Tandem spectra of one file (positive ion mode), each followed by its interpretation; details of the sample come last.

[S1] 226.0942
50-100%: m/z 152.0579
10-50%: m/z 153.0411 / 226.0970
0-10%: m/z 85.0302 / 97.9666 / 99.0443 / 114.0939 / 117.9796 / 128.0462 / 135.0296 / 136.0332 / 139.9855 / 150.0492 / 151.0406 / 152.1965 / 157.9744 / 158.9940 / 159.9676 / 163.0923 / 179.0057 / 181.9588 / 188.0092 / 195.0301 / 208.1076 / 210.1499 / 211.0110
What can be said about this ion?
[M+H]+ of C8H11N5O3; best candidate, uncertain: Acyclovir, Nc1nc(O)c2ncn(COCCO)c2n1. A better scan would help confirm this. (p = 0.54). Elutes at 33 s.
Assigned peaks: 153.0411 = C5H5N4O2+ (C3H7NO lost); 152.0579 = C7H8N2O2+•; 135.0296 = C5H3N4O+ (C3H9NO2 lost)
Structure candidates for C8H11N5O3 [M+H]+, most likely first: Acyclovir, Nc1nc(O)c2ncn(COCCO)c2n1, p=0.54; 2-amino-7-(2-hydroxyethoxymethyl)-1H-purin-6-one, Nc1nc2ncn(COCCO)c2c(=O)[nH]1, p=0.08; something else, p=0.38

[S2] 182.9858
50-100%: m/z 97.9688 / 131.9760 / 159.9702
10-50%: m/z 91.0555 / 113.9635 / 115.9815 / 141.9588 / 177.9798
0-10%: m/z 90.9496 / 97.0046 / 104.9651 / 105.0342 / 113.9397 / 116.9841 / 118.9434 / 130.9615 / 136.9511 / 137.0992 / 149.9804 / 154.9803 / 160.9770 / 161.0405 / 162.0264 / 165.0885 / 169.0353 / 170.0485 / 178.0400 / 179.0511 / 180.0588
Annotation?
Likely inorganic or metal-containing ion. (p = 0.80). Elutes at 59 s.

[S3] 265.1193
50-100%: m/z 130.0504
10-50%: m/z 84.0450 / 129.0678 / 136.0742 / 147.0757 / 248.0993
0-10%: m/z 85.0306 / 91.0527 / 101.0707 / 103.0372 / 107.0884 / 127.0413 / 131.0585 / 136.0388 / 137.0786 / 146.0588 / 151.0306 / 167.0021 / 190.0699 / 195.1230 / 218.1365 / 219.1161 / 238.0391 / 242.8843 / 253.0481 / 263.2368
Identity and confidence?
Formula candidates: C13H17N2O4+, score 0.63. Top candidate: [M+H]+ of C13H16N2O4. If C13H17N2O4+: assigned ions: 147.0757 C5H11N2O3+, 146.0588 C9H8NO+, 136.0388 C7H6NO2+, 130.0504 C5H8NO3+, 101.0707 C4H9N2O+, 84.0450 C4H6NO+. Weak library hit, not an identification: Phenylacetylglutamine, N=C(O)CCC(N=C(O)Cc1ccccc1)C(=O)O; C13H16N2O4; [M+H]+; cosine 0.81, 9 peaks. Elutes at 34 s.

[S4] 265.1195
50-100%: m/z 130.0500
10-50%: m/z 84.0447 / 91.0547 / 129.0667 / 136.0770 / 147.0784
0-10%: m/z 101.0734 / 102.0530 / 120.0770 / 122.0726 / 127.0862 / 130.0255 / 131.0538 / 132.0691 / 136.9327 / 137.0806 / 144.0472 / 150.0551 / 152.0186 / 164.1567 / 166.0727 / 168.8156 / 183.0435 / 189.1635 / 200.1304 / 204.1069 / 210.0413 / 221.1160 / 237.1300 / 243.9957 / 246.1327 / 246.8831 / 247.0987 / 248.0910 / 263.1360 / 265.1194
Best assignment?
[M+H]+ of C13H16N2O4, probably Phenylacetylglutamine, NC(=O)CCC(NC(=O)Cc1ccccc1)C(=O)O. (p = 0.75). Elutes at 38 s.
Assigned peaks: 265.1194 = precursor; 248.0910 = C13H14NO4+ (NH3 lost); 130.0500 = C5H8NO3+; 129.0667 = C5H9N2O2+; 91.0547 = C7H7+ benzyl/tropylium; 84.0447 = C4H6NO+
Structure candidates for C13H16N2O4 [M+H]+, most likely first: Phenylacetylglutamine, NC(=O)CCC(NC(=O)Cc1ccccc1)C(=O)O, p=0.75; something else, p=0.25

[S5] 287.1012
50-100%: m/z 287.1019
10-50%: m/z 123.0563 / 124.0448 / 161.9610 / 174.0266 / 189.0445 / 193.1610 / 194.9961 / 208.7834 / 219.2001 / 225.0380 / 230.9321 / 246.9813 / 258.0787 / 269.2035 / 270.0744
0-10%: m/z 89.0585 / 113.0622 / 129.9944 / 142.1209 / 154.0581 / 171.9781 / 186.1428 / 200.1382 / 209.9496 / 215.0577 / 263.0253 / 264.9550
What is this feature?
Composition C13H16N2NaO4+; not identified further. Another ion of the same compound would help confirm this. Elutes at 40 s.

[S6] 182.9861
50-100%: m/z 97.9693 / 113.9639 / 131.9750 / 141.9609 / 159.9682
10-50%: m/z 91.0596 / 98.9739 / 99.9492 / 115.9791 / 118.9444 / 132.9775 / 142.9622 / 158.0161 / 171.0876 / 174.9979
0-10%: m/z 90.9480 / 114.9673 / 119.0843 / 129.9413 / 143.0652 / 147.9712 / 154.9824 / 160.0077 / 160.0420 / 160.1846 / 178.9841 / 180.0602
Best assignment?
Likely inorganic or metal-containing ion. (p = 0.80). Elutes at 60 s.

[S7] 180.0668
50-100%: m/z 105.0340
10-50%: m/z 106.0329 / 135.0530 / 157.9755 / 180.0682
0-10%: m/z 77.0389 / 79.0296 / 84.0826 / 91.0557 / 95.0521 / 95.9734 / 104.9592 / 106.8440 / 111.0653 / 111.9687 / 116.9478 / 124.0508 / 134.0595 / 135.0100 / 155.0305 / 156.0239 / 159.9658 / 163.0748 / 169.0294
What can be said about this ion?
Ion formula probably C9H10NO3+. A better scan would help confirm this. (p = 0.61). Elutes at 36 s.
Assigned peaks: 134.0595 = C8H8NO+ (CH2O2 lost); 105.0340 = C7H5O+ (C2H5NO2 lost); 77.0389 = C6H5+

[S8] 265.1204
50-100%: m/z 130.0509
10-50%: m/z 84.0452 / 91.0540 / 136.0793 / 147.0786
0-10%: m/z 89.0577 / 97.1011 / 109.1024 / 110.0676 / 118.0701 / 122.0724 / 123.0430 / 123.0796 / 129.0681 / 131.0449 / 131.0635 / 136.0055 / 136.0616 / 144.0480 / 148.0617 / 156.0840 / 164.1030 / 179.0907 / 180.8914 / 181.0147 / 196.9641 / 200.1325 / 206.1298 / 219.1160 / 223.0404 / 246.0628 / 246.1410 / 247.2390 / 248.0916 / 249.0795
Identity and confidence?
By mass alone: 91.0540 C7H7+, 84.0452 C4H6NO+. Often a marker: 91.0540 (benzyl or tropylium), 84.0452 (glutamate or glutamine fragment); isomers are possible. Elutes at 37 s.

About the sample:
Source: Homo sapiens
Mass spectrometer: maXis
Run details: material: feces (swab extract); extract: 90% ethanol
Title: AMG 500 09202016
Repository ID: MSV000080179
